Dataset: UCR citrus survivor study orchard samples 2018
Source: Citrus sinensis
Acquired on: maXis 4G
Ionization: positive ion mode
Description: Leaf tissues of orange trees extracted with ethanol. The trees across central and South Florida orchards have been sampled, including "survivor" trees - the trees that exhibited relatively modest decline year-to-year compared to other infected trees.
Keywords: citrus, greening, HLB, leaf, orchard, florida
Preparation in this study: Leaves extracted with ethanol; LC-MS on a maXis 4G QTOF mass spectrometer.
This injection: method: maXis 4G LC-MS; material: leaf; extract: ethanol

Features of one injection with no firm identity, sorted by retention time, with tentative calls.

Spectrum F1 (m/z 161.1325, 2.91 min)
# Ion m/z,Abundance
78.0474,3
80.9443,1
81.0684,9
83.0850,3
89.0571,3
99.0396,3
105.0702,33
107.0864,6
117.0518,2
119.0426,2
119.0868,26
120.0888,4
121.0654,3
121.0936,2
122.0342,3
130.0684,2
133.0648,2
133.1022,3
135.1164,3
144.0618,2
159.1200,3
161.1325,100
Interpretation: The ion is C12H17+. A better scan would help confirm this.

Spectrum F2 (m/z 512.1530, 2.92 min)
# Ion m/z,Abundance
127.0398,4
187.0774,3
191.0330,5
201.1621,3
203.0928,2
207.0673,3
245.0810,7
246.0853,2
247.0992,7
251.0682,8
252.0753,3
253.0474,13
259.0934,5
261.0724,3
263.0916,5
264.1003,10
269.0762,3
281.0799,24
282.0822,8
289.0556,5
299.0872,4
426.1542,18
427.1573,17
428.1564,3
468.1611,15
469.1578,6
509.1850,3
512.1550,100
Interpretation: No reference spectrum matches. No confident formula. Precursor loses CO2 to 468.1611.

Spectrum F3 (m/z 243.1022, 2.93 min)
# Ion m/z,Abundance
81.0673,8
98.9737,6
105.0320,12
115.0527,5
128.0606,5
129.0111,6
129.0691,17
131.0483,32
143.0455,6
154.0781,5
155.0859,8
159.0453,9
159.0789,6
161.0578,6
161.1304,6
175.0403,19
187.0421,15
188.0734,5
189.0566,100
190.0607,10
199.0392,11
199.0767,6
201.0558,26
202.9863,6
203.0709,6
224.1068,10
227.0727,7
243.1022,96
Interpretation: Tentative composition C15H15O3+. A better scan would help confirm this.

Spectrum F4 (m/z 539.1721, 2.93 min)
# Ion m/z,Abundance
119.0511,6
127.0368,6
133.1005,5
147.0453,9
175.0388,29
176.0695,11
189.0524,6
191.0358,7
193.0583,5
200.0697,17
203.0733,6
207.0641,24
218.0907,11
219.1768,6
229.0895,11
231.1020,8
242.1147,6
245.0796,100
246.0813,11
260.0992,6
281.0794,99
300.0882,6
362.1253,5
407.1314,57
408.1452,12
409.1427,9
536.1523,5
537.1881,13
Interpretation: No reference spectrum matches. Tentative formulas, best first: C28H26F3N4O2S+ (96% of fragment height).

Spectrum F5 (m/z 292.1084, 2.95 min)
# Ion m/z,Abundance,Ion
106.0293,1,C6H4NO+
119.0853,1,
135.0316,1,
136.0380,1,
142.0528,4,C9H6N2+•
143.0600,1,
157.0753,16,C10H9N2+
173.0107,1,
175.0493,7,C9H7N2O2+
176.0534,1,
178.0261,2,
189.0531,1,
205.0496,1,
217.0485,1,
221.0194,1,
221.0453,3,
251.0701,6,
252.0685,1,
260.0809,1,C16H10N3O+
263.0805,1,C16H11N2O2+
269.0728,1,
277.0858,1,
292.1087,100,precursor
Interpretation: Tentative composition C17H14N3O2+.

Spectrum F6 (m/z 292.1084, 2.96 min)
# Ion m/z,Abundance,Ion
142.0510,2,
157.0758,15,C10H9N2+
158.0797,1,
175.0492,5,C9H7N2O2+
176.0556,1,
189.0552,1,
191.0258,1,
205.0508,1,
221.0431,2,
231.0677,1,
245.0030,1,
249.1021,1,
251.0688,8,C14H9N3O2+•
252.0748,2,
259.0954,1,
260.0828,1,
261.0685,1,
269.0818,1,
275.1016,1,
277.0886,1,
292.1080,100,precursor
Interpretation: Tentative composition C17H14N3O2+. A better scan would help confirm this.

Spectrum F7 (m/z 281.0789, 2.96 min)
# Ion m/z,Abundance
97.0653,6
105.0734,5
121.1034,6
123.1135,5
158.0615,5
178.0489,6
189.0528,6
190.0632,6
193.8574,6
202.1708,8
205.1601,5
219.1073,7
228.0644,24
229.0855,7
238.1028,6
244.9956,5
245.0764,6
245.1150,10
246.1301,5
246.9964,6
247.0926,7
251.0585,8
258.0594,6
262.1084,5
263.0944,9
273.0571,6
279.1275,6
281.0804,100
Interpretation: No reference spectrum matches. No confident formula. Small ions: 97.0653 C6H9O+.

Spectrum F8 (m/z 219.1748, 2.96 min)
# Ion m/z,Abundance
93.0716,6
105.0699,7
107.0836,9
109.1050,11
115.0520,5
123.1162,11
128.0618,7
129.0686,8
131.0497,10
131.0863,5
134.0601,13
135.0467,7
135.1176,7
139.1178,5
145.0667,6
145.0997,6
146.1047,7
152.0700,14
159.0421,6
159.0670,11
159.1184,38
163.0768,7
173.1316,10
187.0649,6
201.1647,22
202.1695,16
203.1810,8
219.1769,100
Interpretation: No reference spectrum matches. No confident formula. Precursor loses H2O to 201.1647, C2H6O to 173.1316. Small ions: 173.1316 C13H17+, 123.1162 C9H15+, 105.0699 C8H9+.

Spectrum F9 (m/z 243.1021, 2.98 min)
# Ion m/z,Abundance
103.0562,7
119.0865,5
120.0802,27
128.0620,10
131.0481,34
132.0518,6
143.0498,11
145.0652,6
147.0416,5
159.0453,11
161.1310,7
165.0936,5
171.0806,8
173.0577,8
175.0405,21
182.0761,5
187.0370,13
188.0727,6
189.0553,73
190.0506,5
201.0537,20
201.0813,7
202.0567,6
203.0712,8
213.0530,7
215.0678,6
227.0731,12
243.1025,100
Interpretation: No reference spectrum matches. No confident formula. Precursor loses C3H6 to 201.0537. Small ions: 120.0802 C8H10N+.

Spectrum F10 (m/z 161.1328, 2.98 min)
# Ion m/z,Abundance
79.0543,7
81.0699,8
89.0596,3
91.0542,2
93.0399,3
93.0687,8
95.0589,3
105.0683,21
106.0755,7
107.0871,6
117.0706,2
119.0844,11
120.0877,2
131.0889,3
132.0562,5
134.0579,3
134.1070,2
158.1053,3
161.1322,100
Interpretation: The ion is C12H17+. A better scan would help confirm this.

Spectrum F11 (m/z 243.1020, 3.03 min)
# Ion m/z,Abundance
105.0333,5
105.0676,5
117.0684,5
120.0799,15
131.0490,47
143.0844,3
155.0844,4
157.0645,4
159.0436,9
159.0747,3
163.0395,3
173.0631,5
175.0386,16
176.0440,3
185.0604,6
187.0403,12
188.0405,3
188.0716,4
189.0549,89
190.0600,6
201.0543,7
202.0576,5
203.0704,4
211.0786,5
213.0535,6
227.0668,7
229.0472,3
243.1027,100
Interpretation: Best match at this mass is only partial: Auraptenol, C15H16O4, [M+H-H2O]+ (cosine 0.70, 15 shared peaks). Tentative formulas, best first: C15H15O3+ (52% of fragment height). If C15H15O3+: peaks explained: 213.0535 C13H9O3+, 203.0704 C12H11O3+, 201.0543 C12H9O3+, 189.0549 C11H9O3+, 175.0386 C10H7O3+, 159.0436 C10H7O2+, 157.0645 C11H9O+, 155.0844 C12H11+, 131.0490 C9H7O+, 105.0333 C7H5O+. Precursor loses C5H8 to 175.0386.

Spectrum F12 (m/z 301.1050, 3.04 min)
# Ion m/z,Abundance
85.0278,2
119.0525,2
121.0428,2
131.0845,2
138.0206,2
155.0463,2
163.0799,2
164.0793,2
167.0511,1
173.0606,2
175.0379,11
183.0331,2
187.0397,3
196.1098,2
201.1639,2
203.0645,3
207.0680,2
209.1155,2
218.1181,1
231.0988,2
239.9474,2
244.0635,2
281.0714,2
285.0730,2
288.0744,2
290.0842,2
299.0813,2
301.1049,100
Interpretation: Tentative composition C15H18NaO5+.

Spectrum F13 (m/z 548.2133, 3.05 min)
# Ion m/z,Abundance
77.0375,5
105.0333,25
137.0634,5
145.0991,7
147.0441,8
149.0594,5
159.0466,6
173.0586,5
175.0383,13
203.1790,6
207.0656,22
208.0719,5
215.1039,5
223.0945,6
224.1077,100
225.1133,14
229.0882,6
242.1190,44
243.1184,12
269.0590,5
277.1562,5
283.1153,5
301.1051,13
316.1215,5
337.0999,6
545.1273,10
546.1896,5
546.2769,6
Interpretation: Tentative composition C27H34NO11+.

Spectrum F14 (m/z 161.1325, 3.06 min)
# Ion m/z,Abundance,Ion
79.0536,4,C6H7+
81.0695,8,C6H9+
91.0532,4,C7H7+
93.0671,1,
95.0839,1,
104.8900,2,
105.0694,25,C8H9+
106.0752,2,
107.0143,1,
115.0210,1,
117.0707,2,
118.9955,1,
119.0863,25,C9H11+
119.1167,1,
131.0461,1,
131.0877,3,
132.0885,1,
133.0993,7,
134.1045,1,
143.0250,1,
144.0687,1,
146.1070,3,
161.1324,100,precursor
Interpretation: The ion is C12H17+. A better scan would help confirm this.
Candidates for C12H18O [M+H-H2O]+, with the chance of each: 1-ethenyl-2-methyl-5-prop-1-en-2-ylcyclohex-2-en-1-ol, C=CC1(O)CC(C(=C)C)CC=C1C, p=12%; CC1(C)C2CC=C(C3(O)CC3)C1C2, p=6%; 3-(6,6-dimethyl-2-bicyclo[3.1.1]hept-2-enyl)prop-2-en-1-ol, CC1(C)C2CC=C(C=CCO)C1C2, p=3%; 4,7-dimethyl-2,3,4,4a,5,6-hexahydronaphthalen-2-ol, CC1=CC2=CC(O)CC(C)C2CC1, p=3%; other, p=76%

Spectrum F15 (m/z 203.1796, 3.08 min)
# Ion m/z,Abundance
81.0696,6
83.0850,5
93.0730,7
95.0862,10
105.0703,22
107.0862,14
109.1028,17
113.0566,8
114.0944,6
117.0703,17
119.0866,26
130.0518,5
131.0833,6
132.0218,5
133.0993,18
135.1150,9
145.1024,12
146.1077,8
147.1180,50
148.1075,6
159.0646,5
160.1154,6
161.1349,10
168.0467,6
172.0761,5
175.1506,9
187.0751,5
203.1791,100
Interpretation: The ion is C15H23+.

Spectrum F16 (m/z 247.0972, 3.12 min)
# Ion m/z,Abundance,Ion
131.0501,3,
158.0739,2,
169.0636,3,
173.0976,3,
175.0390,6,C10H7O3+
185.0607,5,
187.0743,2,
189.0554,6,
211.0736,4,
212.0772,2,
213.0552,18,C13H9O3+
214.0612,13,C13H10O3+•
215.0653,3,
229.0862,100,C14H13O3+
230.0895,12,
247.0968,25,precursor
Interpretation: Tentatively columbianetin, CC(C)(O)C1Cc2c(ccc3ccc(=O)oc23)O1 or a related isomer (C14H14O4, [M+H]+). Likely class: Coumarins and derivatives. A better scan would help confirm this.
Candidates for C14H14O4 [M+H]+, with the chance of each: columbianetin, CC(C)(O)C1Cc2c(ccc3ccc(=O)oc23)O1, p=27%; CC1(C)Oc2ccc3ccc(=O)oc3c2CC1O, p=6%; Marmesin, CC(C)(O)C1Cc2cc3ccc(=O)oc3cc2O1, p=5%; other, p=62%

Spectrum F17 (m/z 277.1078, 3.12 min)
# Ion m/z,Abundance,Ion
120.0571,3,
133.0648,3,
134.0366,3,
141.0222,3,
147.0384,3,
148.0500,4,
154.0665,3,
161.0584,5,C10H9O2+
162.0319,4,
173.1088,3,
175.0395,5,C10H7O3+
177.0169,3,
177.0541,4,C10H9O3+
178.0216,2,
190.0589,5,
191.0332,19,C10H7O4+
191.0701,3,
201.0854,3,
202.0542,3,
203.0890,3,
205.0493,68,C11H9O4+
206.0587,13,
219.0624,17,
229.0928,5,
259.0954,8,C15H15O4+
273.0633,3,
275.0843,4,
277.1067,100,precursor
Interpretation: Likely formula C15H16O5 ([M+H]+, ion C15H17O5+). Likely class: Coumarins and derivatives.
Candidates for C15H16O5 [M+H]+, with the chance of each: 5-De-O-methyltoddanol, C=C(C)C(O)Cc1c(OC)cc2oc(=O)ccc2c1O, p=23%; 6-(1,2-dihydroxy-3-methylbut-3-enyl)-7-methoxychromen-2-one, C=C(C)C(O)C(O)c1cc2ccc(=O)oc2cc1OC, p=13%; other, p=64%

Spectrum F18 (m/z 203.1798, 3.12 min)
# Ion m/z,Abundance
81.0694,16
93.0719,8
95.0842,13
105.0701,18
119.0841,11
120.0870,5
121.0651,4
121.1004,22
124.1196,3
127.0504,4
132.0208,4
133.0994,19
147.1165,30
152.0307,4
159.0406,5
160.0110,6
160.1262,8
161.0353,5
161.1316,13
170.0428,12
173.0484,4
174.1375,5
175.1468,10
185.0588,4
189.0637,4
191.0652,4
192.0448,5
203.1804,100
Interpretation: The ion is C15H23+.

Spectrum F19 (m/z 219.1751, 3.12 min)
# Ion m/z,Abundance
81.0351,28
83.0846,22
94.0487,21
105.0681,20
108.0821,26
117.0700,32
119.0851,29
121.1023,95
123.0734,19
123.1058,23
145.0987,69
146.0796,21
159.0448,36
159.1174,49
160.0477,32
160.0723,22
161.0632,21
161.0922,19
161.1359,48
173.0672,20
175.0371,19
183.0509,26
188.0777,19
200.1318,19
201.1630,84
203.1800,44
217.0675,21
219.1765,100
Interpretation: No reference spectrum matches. No confident formula. Precursor loses H2O to 201.1630. Small ions: 119.0851 C9H11+, 117.0700 C9H9+.
